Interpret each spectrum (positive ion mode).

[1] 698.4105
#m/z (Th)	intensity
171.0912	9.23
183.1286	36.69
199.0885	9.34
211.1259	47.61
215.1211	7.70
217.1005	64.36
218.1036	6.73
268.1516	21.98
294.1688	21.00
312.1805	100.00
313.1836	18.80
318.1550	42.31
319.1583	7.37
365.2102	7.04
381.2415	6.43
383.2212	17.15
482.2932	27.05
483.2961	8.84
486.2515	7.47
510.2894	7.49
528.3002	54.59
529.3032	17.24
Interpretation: By mass alone: 171.0912 C11H11N2+. It comes off at 2.7 min.

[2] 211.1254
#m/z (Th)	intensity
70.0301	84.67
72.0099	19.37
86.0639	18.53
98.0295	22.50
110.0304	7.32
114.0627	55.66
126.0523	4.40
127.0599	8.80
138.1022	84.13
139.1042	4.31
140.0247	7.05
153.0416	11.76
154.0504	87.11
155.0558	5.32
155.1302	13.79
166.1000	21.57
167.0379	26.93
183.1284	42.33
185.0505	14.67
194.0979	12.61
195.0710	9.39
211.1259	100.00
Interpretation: Neutral losses: NH3 to 194.0979. It comes off at 2.7 min.

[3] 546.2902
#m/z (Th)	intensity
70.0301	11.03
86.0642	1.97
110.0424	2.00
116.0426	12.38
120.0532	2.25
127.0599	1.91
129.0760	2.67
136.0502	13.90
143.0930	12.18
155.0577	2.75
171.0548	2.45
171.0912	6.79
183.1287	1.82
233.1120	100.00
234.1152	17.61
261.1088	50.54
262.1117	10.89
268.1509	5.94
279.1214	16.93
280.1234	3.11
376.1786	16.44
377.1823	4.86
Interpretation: By mass alone: 171.0912 C11H11N2+, 143.0930 C5H11N4O+, 136.0502 C6H6N3O+. It comes off at 2.7 min.

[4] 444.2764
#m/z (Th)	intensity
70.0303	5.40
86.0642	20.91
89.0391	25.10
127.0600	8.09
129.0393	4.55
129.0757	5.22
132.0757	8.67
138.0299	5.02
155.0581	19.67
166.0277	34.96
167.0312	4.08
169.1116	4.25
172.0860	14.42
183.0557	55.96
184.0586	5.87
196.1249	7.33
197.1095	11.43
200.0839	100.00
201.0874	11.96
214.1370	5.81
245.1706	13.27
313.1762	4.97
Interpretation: By mass alone: 138.0299 C5H4N3O2+, 89.0391 C7H5+. It comes off at 2.7 min.

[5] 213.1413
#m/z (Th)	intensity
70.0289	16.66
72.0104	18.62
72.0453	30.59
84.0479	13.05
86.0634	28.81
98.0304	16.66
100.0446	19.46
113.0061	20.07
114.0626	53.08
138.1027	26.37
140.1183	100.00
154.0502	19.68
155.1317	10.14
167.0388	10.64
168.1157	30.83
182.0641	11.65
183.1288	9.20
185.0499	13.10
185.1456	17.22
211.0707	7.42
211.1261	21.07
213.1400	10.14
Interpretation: Neutral losses: CO to 185.1456. It comes off at 3.1 min.

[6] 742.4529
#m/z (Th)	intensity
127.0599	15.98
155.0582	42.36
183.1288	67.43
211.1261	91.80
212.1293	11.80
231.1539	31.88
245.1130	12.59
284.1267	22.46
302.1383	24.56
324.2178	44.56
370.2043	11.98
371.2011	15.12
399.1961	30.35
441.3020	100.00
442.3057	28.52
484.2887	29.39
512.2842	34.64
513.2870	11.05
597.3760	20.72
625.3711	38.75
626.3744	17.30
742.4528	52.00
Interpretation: Best ion formula, uncertain: C38H60N7O8+. The call may need more than this one scan. It comes off at 3.5 min.
Structure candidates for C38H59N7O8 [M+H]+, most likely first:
  CCC(C)C(NC(=O)C(NC(=O)C1CCCN1C(=O)C(Cc1ccccc1)NC(=O)C1CCCN1C(=O)CN)C(C)CC)C(=O)NC(C(=O)O)C(C)C (11%)
  CCC(C)C(NC(=O)C1CCCN1C(=O)C(Cc1ccccc1)NC(=O)C1CCCN1C(=O)CN)C(=O)NC(CC(C)C)C(=O)NC(C(=O)O)C(C)C (6%)
  none of these (83%)
Peak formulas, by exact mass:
  742.4528 C38H60N7O8+ precursor
  625.3711 C33H49N6O6+
  597.3760 C32H49N6O5+
  484.2887 C21H38N7O6+
  399.1961 C27H27O3+
  371.2011 C26H27O2+
  370.2043 C11H28N7O7+
  302.1383 C17H20NO4+
  284.1267 C15H16N4O2+•
  245.1130 C10H17N2O5+
  155.0582 C7H9NO3+•

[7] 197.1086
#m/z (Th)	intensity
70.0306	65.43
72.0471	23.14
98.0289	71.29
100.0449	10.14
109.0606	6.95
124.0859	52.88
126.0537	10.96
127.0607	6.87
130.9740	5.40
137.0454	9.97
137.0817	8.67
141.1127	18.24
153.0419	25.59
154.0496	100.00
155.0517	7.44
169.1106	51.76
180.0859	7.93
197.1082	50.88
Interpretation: Unassigned. It comes off at 3.9 min.

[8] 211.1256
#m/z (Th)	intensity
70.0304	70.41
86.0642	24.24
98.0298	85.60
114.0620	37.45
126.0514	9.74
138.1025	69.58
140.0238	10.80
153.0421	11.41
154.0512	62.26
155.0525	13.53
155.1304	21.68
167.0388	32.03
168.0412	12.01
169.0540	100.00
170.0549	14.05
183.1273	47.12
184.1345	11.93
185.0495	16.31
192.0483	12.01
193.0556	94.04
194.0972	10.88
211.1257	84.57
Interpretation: No confident match or formula. It comes off at 4.0 min.

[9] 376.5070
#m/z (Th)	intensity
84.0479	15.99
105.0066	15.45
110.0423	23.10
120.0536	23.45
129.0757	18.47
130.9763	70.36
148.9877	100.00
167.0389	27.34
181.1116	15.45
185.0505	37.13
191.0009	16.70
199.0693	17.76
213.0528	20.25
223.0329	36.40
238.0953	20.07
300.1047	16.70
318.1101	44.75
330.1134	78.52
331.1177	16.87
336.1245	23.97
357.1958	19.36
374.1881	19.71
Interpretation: Likely inorganic or metal-containing ion. A better scan would help confirm this. It comes off at 4.1 min.

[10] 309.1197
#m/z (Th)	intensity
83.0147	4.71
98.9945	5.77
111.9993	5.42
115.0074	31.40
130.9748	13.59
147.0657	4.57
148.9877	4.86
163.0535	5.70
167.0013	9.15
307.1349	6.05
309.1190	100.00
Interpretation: Neutral losses: C6H10O5 to 147.0657. By mass alone: 147.0657 C6H11O4+. It comes off at 4.2 min.

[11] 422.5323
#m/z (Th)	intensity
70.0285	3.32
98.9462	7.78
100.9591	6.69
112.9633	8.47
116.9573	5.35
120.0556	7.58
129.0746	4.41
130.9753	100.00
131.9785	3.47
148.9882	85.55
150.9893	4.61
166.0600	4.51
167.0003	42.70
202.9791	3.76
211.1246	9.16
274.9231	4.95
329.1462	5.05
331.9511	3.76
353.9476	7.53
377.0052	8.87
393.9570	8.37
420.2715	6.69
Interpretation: Likely inorganic or metal-containing ion. It comes off at 4.4 min.

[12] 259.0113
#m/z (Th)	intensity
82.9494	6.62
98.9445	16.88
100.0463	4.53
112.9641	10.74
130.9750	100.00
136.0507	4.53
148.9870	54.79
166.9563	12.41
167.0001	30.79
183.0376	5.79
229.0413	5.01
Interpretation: Likely inorganic or metal-containing ion. A better scan would help confirm this. It comes off at 4.4 min.

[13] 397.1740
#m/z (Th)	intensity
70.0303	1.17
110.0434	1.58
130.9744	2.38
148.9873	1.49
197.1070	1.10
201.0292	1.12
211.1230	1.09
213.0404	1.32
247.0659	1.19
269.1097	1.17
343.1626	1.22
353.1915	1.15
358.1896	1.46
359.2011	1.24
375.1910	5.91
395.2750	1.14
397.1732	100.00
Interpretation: Best ion formula, uncertain: C20H26N2NaO5+. A better scan would help confirm this. It comes off at 4.6 min.

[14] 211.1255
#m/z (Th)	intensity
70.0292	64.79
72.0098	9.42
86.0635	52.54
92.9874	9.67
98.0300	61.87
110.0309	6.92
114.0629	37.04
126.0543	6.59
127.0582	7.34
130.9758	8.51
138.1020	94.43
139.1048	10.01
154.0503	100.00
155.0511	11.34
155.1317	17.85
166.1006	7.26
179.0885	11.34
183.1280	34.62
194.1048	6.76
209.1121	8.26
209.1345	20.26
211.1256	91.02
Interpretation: No confident match or formula. It comes off at 4.7 min.

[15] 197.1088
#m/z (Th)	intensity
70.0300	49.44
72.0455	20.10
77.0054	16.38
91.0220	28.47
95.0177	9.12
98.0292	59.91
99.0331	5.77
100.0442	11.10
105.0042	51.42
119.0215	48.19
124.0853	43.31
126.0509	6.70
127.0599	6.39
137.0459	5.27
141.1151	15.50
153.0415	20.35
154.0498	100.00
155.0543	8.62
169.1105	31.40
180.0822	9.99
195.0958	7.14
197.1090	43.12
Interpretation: Not annotated. It comes off at 4.8 min.

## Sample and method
Source: Staphylococcus sp.
MS platform: impact HD
Medium: TSB
Material: culture extract of skin isolate
Setting: human skin isolate
Extract: SPE HLB, 100% MeOH elution
Project: Human Skin Microbiome Isolates
